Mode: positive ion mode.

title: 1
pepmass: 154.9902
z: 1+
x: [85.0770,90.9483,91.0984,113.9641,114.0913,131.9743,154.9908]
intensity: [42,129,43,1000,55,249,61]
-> Reads as iron adduct ion (FeC4H7N2O+). Retention 8.5 min.

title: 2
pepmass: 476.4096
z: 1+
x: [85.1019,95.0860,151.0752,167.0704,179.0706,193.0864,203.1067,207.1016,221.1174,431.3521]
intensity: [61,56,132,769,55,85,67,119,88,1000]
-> Best ion formula, uncertain: C30H54NO3+. The call may need more than this one scan. Retention 9.2 min.
Fragment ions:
m/z 85.1019 C6H13+
m/z 95.0860 C7H11+
m/z 151.0752 C9H11O2+
m/z 167.0704 C9H11O3+
m/z 179.0706 C10H11O3+
m/z 193.0864 C11H13O3+
m/z 203.1067 C13H15O2+
m/z 207.1016 C12H15O3+
m/z 221.1174 C13H17O3+
m/z 431.3521 C28H47O3+ (loss of C2H7N)

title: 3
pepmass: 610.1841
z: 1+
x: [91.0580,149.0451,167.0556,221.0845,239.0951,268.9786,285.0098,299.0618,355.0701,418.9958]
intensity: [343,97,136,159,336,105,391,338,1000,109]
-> Reads as siloxane background ion. Retention 10.2 min.

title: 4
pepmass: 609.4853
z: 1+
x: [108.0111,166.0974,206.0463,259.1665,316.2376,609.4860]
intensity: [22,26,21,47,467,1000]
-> Reads as siloxane background ion. A better scan would help confirm this. Retention 10.1 min.

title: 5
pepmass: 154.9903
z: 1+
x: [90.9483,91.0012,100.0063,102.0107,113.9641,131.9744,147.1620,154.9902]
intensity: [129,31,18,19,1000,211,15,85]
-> Reads as iron adduct ion (FeC4H7N2O+). Retention 8.0 min.

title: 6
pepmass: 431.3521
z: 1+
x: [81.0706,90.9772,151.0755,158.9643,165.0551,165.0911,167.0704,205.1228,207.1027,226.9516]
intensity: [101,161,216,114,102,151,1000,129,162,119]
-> Best ion formula, uncertain: C28H47O3+. Retention 9.2 min.
Fragment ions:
m/z 81.0706 C6H9+
m/z 151.0755 C9H11O2+
m/z 165.0551 C9H9O3+
m/z 165.0911 C10H13O2+
m/z 167.0704 C9H11O3+
m/z 205.1228 C13H17O2+
m/z 207.1027 C12H15O3+
Candidates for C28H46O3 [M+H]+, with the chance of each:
CC(=CCC1=C(O)C(C)=C(C)C(=O)C1=O)CCCC(C)CCCC(C)CCCC(C)C (0.28)
CC1=C(C)C2=C(CCC(C)(CCCC(C)CCCC(C)CCCC(C)C)O2)C(=O)C1=O (0.16)
COC1=C(CC=C(C)CCCC(C)CCCC(C)CCCC(C)C)C(=O)C(C)=CC1=O (0.04)
not listed (0.52)

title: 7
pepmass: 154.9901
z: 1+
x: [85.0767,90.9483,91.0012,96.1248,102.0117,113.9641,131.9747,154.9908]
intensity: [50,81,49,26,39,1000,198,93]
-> Reads as inorganic or metal-containing ion. Retention 8.3 min.

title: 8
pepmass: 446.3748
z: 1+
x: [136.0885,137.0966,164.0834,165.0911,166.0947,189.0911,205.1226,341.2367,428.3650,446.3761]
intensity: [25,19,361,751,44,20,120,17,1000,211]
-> Mass differences fit H2O to 428.3650. Formula candidates: C27H48N3O2+, score 0.24; C25H53NO3P+, score 0.11. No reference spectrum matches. Retention 8.2 min.

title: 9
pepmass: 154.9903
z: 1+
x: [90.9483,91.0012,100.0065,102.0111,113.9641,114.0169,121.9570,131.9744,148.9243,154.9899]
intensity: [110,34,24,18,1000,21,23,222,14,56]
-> Reads as iron adduct ion (FeC4H7N2O+). Retention 8.0 min.

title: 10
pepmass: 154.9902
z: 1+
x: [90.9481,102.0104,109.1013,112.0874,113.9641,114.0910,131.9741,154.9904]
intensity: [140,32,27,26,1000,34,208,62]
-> Reads as iron adduct ion (FeC4H7N2O+). Retention 8.2 min.

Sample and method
Organism or sample type: Mus musculus
Instrument: Q Exactive
Preparation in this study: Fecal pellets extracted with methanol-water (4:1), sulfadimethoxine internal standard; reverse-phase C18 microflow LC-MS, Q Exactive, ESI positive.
Health: healthy
Diet phase: returned to normal diet
Extract: methanol-water (4:1)
Treatment: normal diet (control)
Time: day 4
Method: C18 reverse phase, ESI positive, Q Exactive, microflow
Material: feces
Project: 09182020 Mouse diet study microflow
